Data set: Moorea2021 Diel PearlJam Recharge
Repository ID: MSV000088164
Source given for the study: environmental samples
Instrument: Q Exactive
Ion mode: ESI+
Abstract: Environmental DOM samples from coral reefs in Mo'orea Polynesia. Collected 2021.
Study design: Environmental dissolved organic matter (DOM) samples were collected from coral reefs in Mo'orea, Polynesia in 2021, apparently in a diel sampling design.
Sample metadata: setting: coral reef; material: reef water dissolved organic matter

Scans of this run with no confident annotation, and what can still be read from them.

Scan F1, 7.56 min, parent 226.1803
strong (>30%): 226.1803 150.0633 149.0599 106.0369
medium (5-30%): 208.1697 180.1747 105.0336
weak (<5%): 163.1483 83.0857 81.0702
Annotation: The ion is C13H24NO2+. This scan alone may not settle the call. Some main peaks are unassigned, so the spectrum may be mixed.

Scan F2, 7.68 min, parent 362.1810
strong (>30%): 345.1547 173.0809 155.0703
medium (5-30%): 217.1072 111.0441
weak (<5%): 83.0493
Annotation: Tentatively 1,4,11,14-tetraoxacycloicosane-5,10,15,20-tetrone, O=C1CCCCC(=O)OCCOC(=O)CCCCC(=O)OCCO1 (C16H24O8, [M+NH4]+).
Candidates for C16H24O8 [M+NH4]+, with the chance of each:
0.54 1,4,11,14-tetraoxacycloicosane-5,10,15,20-tetrone, O=C1CCCCC(=O)OCCOC(=O)CCCCC(=O)OCCO1
0.03 1,6,11,16-tetraoxacycloicosane-2,5,12,15-tetrone, O=C1CCC(=O)OCCCCOC(=O)CCC(=O)OCCCCO1
0.43 none of these
Peak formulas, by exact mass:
111.0441: C6H7O2+
155.0703: C8H11O3+
173.0809: C8H13O4+
217.1072: C10H17O5+
345.1547: C16H25O8+ (NH3 lost)

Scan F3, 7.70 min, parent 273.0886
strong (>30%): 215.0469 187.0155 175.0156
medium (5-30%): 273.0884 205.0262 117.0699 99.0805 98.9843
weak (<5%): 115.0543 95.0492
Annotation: Ion formula probably C12H18O5P+.
Peak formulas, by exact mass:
98.9843: H4O4P+
99.0805: C6H11O+
115.0543: C9H7+
117.0699: C9H9+
175.0156: C6H8O4P+ (C6H10O lost)
187.0155: C7H8O4P+ (C5H10O lost)
205.0262: C7H10O5P+ (C5H8 lost)
215.0469: C9H12O4P+ (C3H6O lost)
273.0884: precursor

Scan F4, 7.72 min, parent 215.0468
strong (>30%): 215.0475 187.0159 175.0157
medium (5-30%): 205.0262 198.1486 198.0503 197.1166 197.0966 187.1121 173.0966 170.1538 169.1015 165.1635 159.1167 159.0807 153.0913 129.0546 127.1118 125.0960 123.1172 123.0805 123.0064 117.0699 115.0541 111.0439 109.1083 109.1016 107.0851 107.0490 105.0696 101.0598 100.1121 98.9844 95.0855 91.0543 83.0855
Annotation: Likely formula C9H11O4P ([M+H]+, ion C9H12O4P+).
Peak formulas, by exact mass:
83.0855: C6H11+
91.0543: C7H7+
95.0855: C7H11+
98.9844: H4O4P+
105.0696: C8H9+
107.0490: C7H7O+
107.0851: C8H11+
115.0541: C9H7+ (H5O4P lost)
117.0699: C9H9+ (H3PO4 lost)
123.0805: C8H11O+ (CHO3P lost)
175.0157: C6H8O4P+ (C3H4 lost)
187.0159: C7H8O4P+ (C2H4 lost)
215.0475: precursor

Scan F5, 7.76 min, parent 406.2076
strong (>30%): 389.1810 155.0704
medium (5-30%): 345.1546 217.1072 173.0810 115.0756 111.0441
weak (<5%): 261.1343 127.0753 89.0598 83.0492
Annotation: [M+NH4]+ of C18H28O9; a weak lead is 1,4,7,14,17-pentaoxacyclotricosane-8,13,18,23-tetrone, O=C1CCCCC(=O)OCCOC(=O)CCCCC(=O)OCCOCCO1 or something close to it.
Candidates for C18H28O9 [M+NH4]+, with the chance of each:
0.36 1,4,7,14,17-pentaoxacyclotricosane-8,13,18,23-tetrone, O=C1CCCCC(=O)OCCOC(=O)CCCCC(=O)OCCOCCO1
0.64 none of these
Peak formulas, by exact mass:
83.0492: C5H7O+
111.0441: C6H7O2+
115.0756: C6H11O2+
155.0704: C8H11O3+
173.0810: C8H13O4+
217.1072: C10H17O5+
261.1343: C12H21O6+
345.1546: C16H25O8+ (C2H7NO lost)
389.1810: C18H29O9+ (NH3 lost)

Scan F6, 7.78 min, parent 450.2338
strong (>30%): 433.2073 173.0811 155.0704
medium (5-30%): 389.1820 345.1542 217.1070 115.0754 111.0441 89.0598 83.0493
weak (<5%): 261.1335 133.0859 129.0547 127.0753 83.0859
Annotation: Likely 1,4,7,14,17,20-hexaoxacyclohexacosane-8,13,21,26-tetrone, O=C1CCCCC(=O)OCCOCCOC(=O)CCCCC(=O)OCCOCCO1 (C20H32O10, [M+NH4]+). Class: Carboxylic acids and derivatives.
Candidates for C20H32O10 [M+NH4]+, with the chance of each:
0.72 1,4,7,14,17,20-hexaoxacyclohexacosane-8,13,21,26-tetrone, O=C1CCCCC(=O)OCCOCCOC(=O)CCCCC(=O)OCCOCCO1
0.28 none of these
Peak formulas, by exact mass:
83.0493: C5H7O+
89.0598: C4H9O2+
111.0441: C6H7O2+
115.0754: C6H11O2+
155.0704: C8H11O3+
173.0811: C8H13O4+
217.1070: C10H17O5+
345.1542: C16H25O8+
389.1820: C18H29O9+ (C2H7NO lost)
433.2073: C20H33O10+ (NH3 lost)

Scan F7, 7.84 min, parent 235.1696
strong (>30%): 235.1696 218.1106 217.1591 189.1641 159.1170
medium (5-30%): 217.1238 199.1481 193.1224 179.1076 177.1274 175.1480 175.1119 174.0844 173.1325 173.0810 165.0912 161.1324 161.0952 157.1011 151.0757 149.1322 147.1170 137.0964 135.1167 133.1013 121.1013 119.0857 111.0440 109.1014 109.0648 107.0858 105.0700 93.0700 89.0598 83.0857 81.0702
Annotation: Likely formula C15H22O2 ([M+H]+, ion C15H23O2+).
Candidates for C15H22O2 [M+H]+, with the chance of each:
0.45 Valerenic acid, CC(=CC1CCC(C)C2CCC(C)=C12)C(=O)O
0.04 CC=CC1C2C(C)OC(=O)C2C=C(C)C1(C)C
0.51 none of these
Peak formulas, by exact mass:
81.0702: C6H9+
83.0857: C6H11+
93.0700: C7H9+
105.0700: C8H9+
107.0858: C8H11+
109.0648: C7H9O+
109.1014: C8H13+
111.0440: C6H7O2+
119.0857: C9H11+
121.1013: C9H13+
133.1013: C10H13+
135.1167: C10H15+
137.0964: C9H13O+ (C6H10O lost)
147.1170: C11H15+ (C4H8O2 lost)
149.1322: C11H17+ (C4H6O2 lost)
151.0757: C9H11O2+ (C6H12 lost)
157.1011: C12H13+ (C3H10O2 lost)
159.1170: C12H15+ (C3H8O2 lost)
161.1324: C12H17+ (C3H6O2 lost)
165.0912: C10H13O2+ (C5H10 lost)
173.1325: C13H17+ (C2H6O2 lost)
175.1119: C12H15O+ (C3H8O lost)
175.1480: C13H19+ (C2H4O2 lost)
177.1274: C12H17O+ (C3H6O lost)
179.1076: C11H15O2+ (C4H8 lost)
189.1641: C14H21+ (CH2O2 lost)
193.1224: C12H17O2+ (C3H6 lost)
199.1481: C15H19+ (2 H2O lost)
217.1591: C15H21O+ (H2O lost)
235.1696: precursor

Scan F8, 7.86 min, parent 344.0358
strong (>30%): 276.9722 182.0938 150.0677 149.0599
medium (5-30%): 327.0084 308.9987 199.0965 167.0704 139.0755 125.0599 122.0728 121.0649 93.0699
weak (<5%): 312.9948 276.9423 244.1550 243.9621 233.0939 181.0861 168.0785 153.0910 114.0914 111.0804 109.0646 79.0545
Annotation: Losses from the precursor: NH3 to 327.0084. Low-mass fragments fit 125.0599 C7H9O2+, 121.0649 C8H9O+, 93.0699 C7H9+. Tentative formulas, best first: C14H15ClNO5S+ (95% of fragment height).

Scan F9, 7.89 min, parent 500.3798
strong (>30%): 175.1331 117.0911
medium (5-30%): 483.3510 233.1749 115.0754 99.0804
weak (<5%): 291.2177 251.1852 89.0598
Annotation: Likely PPG (8), CC(O)COC(C)COC(C)COC(C)COC(C)COC(C)COC(C)COC(C)CO (C24H50O9, [M+NH4]+).
Candidates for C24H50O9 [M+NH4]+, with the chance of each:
0.77 PPG (8), CC(O)COC(C)COC(C)COC(C)COC(C)COC(C)COC(C)COC(C)CO
0.05 OCCCOCCCOCCCOCCCOCCCOCCCOCCCOCCCO
0.04 CC(O)COC(C)COC(C)COC(C)COCC(C)OCC(C)OCC(C)OCC(C)O
0.14 none of these
Peak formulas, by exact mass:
99.0804: C6H11O+
115.0754: C6H11O2+
117.0911: C6H13O2+
175.1331: C9H19O3+
233.1749: C12H25O4+

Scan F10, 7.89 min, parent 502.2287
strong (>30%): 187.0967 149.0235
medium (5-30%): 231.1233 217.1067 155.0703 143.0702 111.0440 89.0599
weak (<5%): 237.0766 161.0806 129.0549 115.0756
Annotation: Likely formula C23H32O11 ([M+NH4]+, ion C23H36NO11+).
Peak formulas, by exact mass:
89.0599: C4H9O2+
111.0440: C6H7O2+
143.0702: C7H11O3+
149.0235: C8H5O3+
155.0703: C8H11O3+
161.0806: C7H13O4+
187.0967: C9H15O4+
217.1067: C10H17O5+
231.1233: C11H19O5+

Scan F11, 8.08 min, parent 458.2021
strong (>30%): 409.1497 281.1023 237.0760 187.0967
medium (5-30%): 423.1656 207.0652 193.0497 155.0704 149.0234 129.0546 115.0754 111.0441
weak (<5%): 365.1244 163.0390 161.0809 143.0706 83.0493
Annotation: Likely formula C21H28O10 ([M+NH4]+, ion C21H32NO10+).
Peak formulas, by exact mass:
83.0493: C5H7O+
111.0441: C6H7O2+
115.0754: C6H11O2+
129.0546: C6H9O3+
143.0706: C7H11O3+
149.0234: C8H5O3+
155.0704: C8H11O3+
187.0967: C9H15O4+
193.0497: C10H9O4+
207.0652: C11H11O4+
237.0760: C12H13O5+
281.1023: C14H17O6+
409.1497: C20H25O9+ (CH7NO lost)
423.1656: C21H27O9+ (H2O + NH3 lost)

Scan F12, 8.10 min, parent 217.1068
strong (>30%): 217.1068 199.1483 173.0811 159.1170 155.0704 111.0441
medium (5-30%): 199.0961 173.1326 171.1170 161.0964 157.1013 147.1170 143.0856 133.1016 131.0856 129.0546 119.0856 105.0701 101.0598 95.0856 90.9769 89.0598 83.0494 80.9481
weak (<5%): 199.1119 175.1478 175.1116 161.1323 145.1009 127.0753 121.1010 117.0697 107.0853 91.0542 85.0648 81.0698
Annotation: Ion formula probably C10H17O5+. This scan alone may not settle the call.
Peak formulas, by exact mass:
83.0494: C5H7O+
85.0648: C5H9O+
89.0598: C4H9O2+
95.0856: C7H11+
101.0598: C5H9O2+
105.0701: C8H9+
107.0853: C8H11+
111.0441: C6H7O2+
117.0697: C9H9+
119.0856: C9H11+ (CH6O5 lost)
127.0753: C7H11O2+ (C3H6O3 lost)
129.0546: C6H9O3+ (C4H8O2 lost)
155.0704: C8H11O3+ (C2H6O2 lost)
173.0811: C8H13O4+ (C2H4O lost)
199.0961: C10H15O4+ (H2O lost)
217.1068: precursor

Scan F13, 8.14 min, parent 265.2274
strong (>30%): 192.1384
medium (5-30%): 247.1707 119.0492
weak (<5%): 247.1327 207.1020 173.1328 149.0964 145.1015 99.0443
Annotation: Ion formula probably C16H29N2O+. The call may need more than this one scan.
Peak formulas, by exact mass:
119.0492: C8H7O+
192.1384: C12H18NO+ (C4H11N lost)

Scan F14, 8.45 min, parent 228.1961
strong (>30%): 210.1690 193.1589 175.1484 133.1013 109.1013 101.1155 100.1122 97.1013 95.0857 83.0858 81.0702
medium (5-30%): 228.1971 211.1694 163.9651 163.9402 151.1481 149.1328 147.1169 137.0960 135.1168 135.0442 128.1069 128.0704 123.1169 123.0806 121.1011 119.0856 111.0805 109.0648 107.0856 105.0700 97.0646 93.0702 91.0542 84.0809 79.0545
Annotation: Likely formula C13H25NO2 ([M+H]+, ion C13H26NO2+).
Peak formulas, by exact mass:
79.0545: C6H7+
81.0702: C6H9+
83.0858: C6H11+
84.0809: C5H10N+
91.0542: C7H7+
93.0702: C7H9+
95.0857: C7H11+
97.0646: C6H9O+
97.1013: C7H13+
100.1122: C6H14N+
105.0700: C8H9+
107.0856: C8H11+
109.0648: C7H9O+
109.1013: C8H13+
111.0805: C7H11O+
119.0856: C9H11+
121.1011: C9H13+
123.0806: C8H11O+
123.1169: C9H15+
128.0704: C6H10NO2+
128.1069: C7H14NO+
133.1013: C10H13+ (C3H13NO2 lost)
135.1168: C10H15+ (C3H11NO2 lost)
147.1169: C11H15+ (C2H11NO2 lost)
149.1328: C11H17+ (C2H9NO2 lost)
151.1481: C11H19+ (C2H7NO2 lost)
175.1484: C13H19+ (2 H2O + NH3 lost)
193.1589: C13H21O+ (H2O + NH3 lost)
228.1971: precursor

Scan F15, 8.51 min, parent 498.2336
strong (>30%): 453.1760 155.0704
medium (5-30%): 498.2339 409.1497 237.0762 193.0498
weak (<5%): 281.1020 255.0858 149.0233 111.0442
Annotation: Ion formula probably C24H36NO10+. This scan alone may not settle the call.
Peak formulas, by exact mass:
149.0233: C8H5O3+
155.0704: C8H11O3+
193.0498: C10H9O4+
237.0762: C12H13O5+
281.1020: C14H17O6+
409.1497: C20H25O9+ (C4H11NO lost)
453.1760: C22H29O10+ (C2H7N lost)
498.2339: precursor
